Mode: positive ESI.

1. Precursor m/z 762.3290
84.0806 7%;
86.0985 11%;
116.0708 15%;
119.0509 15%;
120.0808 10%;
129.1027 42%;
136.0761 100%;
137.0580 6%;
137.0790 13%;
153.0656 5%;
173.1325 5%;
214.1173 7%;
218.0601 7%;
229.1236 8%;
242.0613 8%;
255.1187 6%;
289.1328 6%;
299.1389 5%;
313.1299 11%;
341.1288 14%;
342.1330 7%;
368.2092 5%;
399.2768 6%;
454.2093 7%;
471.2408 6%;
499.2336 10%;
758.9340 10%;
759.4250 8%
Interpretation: By mass alone: 120.0808 C8H10N+, 116.0708 C5H10NO2+, 84.0806 C5H10N+. No formula scored well. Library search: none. RT = 4.5 min

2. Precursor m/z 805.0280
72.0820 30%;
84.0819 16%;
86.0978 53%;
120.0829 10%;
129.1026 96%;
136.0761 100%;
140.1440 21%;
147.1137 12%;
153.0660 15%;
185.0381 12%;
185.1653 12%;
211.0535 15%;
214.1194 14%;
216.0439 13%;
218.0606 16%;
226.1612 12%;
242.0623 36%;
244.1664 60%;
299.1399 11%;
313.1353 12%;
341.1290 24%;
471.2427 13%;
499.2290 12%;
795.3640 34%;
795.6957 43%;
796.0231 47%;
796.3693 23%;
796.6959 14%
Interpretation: By mass alone: 140.1440 C9H18N+, 86.0978 C5H12N+, 84.0819 C5H10N+, 72.0820 C4H10N+. Possible markers: 86.0978 (leucine or isoleucine immonium), 84.0819 (lysine or pipecolate immonium). No formula scored well. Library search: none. RT = 4.3 min

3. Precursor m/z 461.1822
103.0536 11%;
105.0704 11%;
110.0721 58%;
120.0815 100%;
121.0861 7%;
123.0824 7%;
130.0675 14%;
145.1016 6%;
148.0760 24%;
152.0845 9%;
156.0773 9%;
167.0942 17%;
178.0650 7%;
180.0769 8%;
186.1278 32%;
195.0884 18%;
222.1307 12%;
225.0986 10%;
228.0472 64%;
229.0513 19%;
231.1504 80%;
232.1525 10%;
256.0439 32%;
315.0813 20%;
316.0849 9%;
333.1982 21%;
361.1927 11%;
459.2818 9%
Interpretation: By mass alone: 145.1016 C11H13+, 120.0815 C8H10N+, 105.0704 C8H9+. Possible markers: 120.0815 (phenylalanine immonium). No formula scored well. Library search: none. RT = 4.6 min

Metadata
Organism or sample type: Mus musculus
Instrument: maXis
Preparation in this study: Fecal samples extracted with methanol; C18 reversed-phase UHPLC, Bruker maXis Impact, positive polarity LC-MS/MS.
Run details: material: feces; extract: methanol; method: C18 RP-UHPLC, positive mode, maXis Impact
Project: SEED Mouse Fecal
Tags: mouse, fecal, SEED
